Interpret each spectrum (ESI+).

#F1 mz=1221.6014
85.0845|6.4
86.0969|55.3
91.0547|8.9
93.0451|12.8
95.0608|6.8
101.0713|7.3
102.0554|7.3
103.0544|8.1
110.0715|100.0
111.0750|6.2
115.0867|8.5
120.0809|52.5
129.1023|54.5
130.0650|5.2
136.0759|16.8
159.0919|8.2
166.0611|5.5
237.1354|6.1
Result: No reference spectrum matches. No formula scored well. Low-mass fragments fit 159.0919 C10H11N2+, 130.0650 C9H8N+, 120.0809 C8H10N+, 115.0867 C5H11N2O+, 110.0715 C5H8N3+, 103.0544 C8H7+, 102.0554 C4H8NO2+, 101.0713 C4H9N2O+, 95.0608 C5H7N2+, 93.0451 C5H5N2+, 91.0547 C7H7+, 86.0969 C5H12N+. Often a marker: 120.0809 (phenylalanine immonium), 110.0715 (histidine immonium), 86.0969 (leucine or isoleucine immonium); isomers are possible. Eluted at 364 s.

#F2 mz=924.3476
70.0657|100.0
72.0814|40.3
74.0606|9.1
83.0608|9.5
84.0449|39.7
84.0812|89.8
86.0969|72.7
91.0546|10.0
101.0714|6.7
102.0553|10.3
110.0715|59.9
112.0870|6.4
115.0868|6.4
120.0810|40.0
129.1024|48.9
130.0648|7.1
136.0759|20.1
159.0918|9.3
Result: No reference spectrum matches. No formula scored well. Low-mass fragments fit 159.0918 C10H11N2+, 130.0648 C9H8N+, 120.0810 C8H10N+, 115.0868 C5H11N2O+, 112.0870 C5H10N3+, 110.0715 C5H8N3+, 102.0553 C4H8NO2+, 101.0714 C4H9N2O+, 91.0546 C7H7+, 86.0969 C5H12N+, 84.0812 C5H10N+, 84.0449 C4H6NO+, 83.0608 C4H7N2+, 74.0606 C3H8NO+, 72.0814 C4H10N+, 70.0657 C4H8N+. Often a marker: 120.0810 (phenylalanine immonium), 110.0715 (histidine immonium), 86.0969 (leucine or isoleucine immonium); isomers are possible. Eluted at 364 s.

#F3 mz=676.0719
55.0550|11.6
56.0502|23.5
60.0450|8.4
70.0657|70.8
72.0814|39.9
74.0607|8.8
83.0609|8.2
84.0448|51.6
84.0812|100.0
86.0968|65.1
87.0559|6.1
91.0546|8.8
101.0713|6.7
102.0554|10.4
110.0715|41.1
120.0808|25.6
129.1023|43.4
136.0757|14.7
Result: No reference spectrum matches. No formula scored well. Low-mass fragments fit 120.0808 C8H10N+, 110.0715 C5H8N3+, 102.0554 C4H8NO2+, 101.0713 C4H9N2O+, 91.0546 C7H7+, 87.0559 C3H7N2O+, 86.0968 C5H12N+, 84.0812 C5H10N+, 84.0448 C4H6NO+, 83.0609 C4H7N2+, 74.0607 C3H8NO+, 72.0814 C4H10N+, 70.0657 C4H8N+, 60.0450 C2H6NO+, 56.0502 C3H6N+, 55.0550 C4H7+. Often a marker: 120.0808 (phenylalanine immonium), 110.0715 (histidine immonium), 86.0968 (leucine or isoleucine immonium); isomers are possible. Eluted at 364 s.

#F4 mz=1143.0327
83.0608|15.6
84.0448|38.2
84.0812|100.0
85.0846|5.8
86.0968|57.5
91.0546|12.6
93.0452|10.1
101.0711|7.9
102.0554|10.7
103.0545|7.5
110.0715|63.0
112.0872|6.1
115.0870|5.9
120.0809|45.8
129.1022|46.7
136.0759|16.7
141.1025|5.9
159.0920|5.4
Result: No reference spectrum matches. No formula scored well. Low-mass fragments fit 159.0920 C10H11N2+, 120.0809 C8H10N+, 115.0870 C5H11N2O+, 112.0872 C5H10N3+, 110.0715 C5H8N3+, 103.0545 C8H7+, 102.0554 C4H8NO2+, 101.0711 C4H9N2O+, 93.0452 C5H5N2+, 91.0546 C7H7+, 86.0968 C5H12N+, 84.0812 C5H10N+, 84.0448 C4H6NO+, 83.0608 C4H7N2+. Often a marker: 120.0809 (phenylalanine immonium), 110.0715 (histidine immonium), 86.0968 (leucine or isoleucine immonium); isomers are possible. Eluted at 365 s.

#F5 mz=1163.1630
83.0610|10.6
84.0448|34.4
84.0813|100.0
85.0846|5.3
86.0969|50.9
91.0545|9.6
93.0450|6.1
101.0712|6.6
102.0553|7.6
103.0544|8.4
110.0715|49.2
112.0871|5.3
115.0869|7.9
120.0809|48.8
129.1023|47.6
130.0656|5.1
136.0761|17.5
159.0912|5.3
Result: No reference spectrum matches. No formula scored well. Low-mass fragments fit 136.0761 C8H10NO+, 130.0656 C9H8N+, 120.0809 C8H10N+, 115.0869 C5H11N2O+, 112.0871 C5H10N3+, 110.0715 C5H8N3+, 103.0544 C8H7+, 102.0553 C4H8NO2+, 101.0712 C4H9N2O+, 93.0450 C5H5N2+, 91.0545 C7H7+, 86.0969 C5H12N+, 84.0813 C5H10N+, 84.0448 C4H6NO+, 83.0610 C4H7N2+. Often a marker: 136.0761 (tyrosine immonium), 120.0809 (phenylalanine immonium), 110.0715 (histidine immonium); isomers are possible. Eluted at 366 s.

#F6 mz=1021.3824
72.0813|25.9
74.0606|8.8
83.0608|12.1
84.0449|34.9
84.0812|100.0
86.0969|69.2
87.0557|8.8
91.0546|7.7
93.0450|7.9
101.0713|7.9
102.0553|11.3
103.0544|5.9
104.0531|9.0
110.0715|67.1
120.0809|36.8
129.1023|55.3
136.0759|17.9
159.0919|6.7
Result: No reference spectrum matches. No formula scored well. Low-mass fragments fit 159.0919 C10H11N2+, 120.0809 C8H10N+, 110.0715 C5H8N3+, 103.0544 C8H7+, 102.0553 C4H8NO2+, 101.0713 C4H9N2O+, 93.0450 C5H5N2+, 91.0546 C7H7+, 87.0557 C3H7N2O+, 86.0969 C5H12N+, 84.0812 C5H10N+, 84.0449 C4H6NO+, 83.0608 C4H7N2+, 74.0606 C3H8NO+, 72.0813 C4H10N+. Often a marker: 120.0809 (phenylalanine immonium), 110.0715 (histidine immonium), 86.0969 (leucine or isoleucine immonium); isomers are possible. Eluted at 366 s.

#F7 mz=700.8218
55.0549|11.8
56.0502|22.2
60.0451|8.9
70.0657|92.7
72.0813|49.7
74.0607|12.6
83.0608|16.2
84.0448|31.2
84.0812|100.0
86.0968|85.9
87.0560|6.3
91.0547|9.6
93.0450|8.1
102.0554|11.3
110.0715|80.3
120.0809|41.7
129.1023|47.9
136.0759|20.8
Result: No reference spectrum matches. No formula scored well. Low-mass fragments fit 120.0809 C8H10N+, 110.0715 C5H8N3+, 102.0554 C4H8NO2+, 93.0450 C5H5N2+, 91.0547 C7H7+, 87.0560 C3H7N2O+, 86.0968 C5H12N+, 84.0812 C5H10N+, 84.0448 C4H6NO+, 83.0608 C4H7N2+, 74.0607 C3H8NO+, 72.0813 C4H10N+, 70.0657 C4H8N+, 60.0451 C2H6NO+, 56.0502 C3H6N+, 55.0549 C4H7+. Often a marker: 120.0809 (phenylalanine immonium), 110.0715 (histidine immonium), 86.0968 (leucine or isoleucine immonium); isomers are possible. Eluted at 367 s.

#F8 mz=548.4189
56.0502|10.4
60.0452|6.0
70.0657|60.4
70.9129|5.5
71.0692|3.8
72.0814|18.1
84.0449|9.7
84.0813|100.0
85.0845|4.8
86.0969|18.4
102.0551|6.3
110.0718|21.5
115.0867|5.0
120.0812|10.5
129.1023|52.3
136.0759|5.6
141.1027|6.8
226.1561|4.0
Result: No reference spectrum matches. No formula scored well. Low-mass fragments fit 141.1027 C7H13N2O+, 120.0812 C8H10N+, 115.0867 C5H11N2O+, 102.0551 C4H8NO2+, 86.0969 C5H12N+, 84.0813 C5H10N+, 84.0449 C4H6NO+, 72.0814 C4H10N+, 70.0657 C4H8N+, 60.0452 C2H6NO+, 56.0502 C3H6N+. Often a marker: 86.0969 (leucine or isoleucine immonium), 84.0813 (lysine or pipecolate immonium), 70.0657 (proline immonium); isomers are possible. Eluted at 370 s.

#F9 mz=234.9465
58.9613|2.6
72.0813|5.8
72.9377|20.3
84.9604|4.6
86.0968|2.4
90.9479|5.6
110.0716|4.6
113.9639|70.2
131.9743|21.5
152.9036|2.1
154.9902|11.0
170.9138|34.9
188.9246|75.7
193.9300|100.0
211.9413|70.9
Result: Likely inorganic or metal-containing ion. Eluted at 371 s.

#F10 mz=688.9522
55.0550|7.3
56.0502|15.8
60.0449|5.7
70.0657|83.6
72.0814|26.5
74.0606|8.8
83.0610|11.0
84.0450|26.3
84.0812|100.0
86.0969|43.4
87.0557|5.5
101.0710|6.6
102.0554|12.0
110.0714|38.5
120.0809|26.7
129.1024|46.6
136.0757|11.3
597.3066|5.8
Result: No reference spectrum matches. No formula scored well. Low-mass fragments fit 120.0809 C8H10N+, 110.0714 C5H8N3+, 102.0554 C4H8NO2+, 101.0710 C4H9N2O+, 87.0557 C3H7N2O+, 86.0969 C5H12N+, 84.0812 C5H10N+, 84.0450 C4H6NO+, 83.0610 C4H7N2+, 74.0606 C3H8NO+, 72.0814 C4H10N+, 70.0657 C4H8N+, 60.0449 C2H6NO+, 56.0502 C3H6N+, 55.0550 C4H7+. Often a marker: 120.0809 (phenylalanine immonium), 110.0714 (histidine immonium), 86.0969 (leucine or isoleucine immonium); isomers are possible. Eluted at 371 s.

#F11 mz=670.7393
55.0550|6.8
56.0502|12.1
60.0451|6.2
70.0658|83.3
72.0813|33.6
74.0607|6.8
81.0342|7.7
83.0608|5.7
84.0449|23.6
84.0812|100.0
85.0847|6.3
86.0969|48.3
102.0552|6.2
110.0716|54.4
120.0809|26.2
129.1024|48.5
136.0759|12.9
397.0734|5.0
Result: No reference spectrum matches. No formula scored well. Low-mass fragments fit 120.0809 C8H10N+, 102.0552 C4H8NO2+, 86.0969 C5H12N+, 84.0812 C5H10N+, 84.0449 C4H6NO+, 83.0608 C4H7N2+, 81.0342 C5H5O+, 74.0607 C3H8NO+, 72.0813 C4H10N+, 70.0658 C4H8N+, 60.0451 C2H6NO+, 56.0502 C3H6N+, 55.0550 C4H7+. Often a marker: 120.0809 (phenylalanine immonium), 86.0969 (leucine or isoleucine immonium), 84.0812 (lysine or pipecolate immonium); isomers are possible. Eluted at 372 s.

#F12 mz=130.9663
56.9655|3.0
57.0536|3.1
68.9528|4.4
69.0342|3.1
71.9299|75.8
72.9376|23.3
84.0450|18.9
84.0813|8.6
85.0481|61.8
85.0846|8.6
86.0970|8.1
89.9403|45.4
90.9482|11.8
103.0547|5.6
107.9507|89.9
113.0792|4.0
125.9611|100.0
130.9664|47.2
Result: Likely inorganic or metal-containing ion. Eluted at 450 s.

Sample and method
Organism or sample type: Golden Syrian hamster
Acquired on: Q Exactive Plus
Method: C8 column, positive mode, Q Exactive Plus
Health: uninfected
Treatment: antibiotics
Material: spleen
Study: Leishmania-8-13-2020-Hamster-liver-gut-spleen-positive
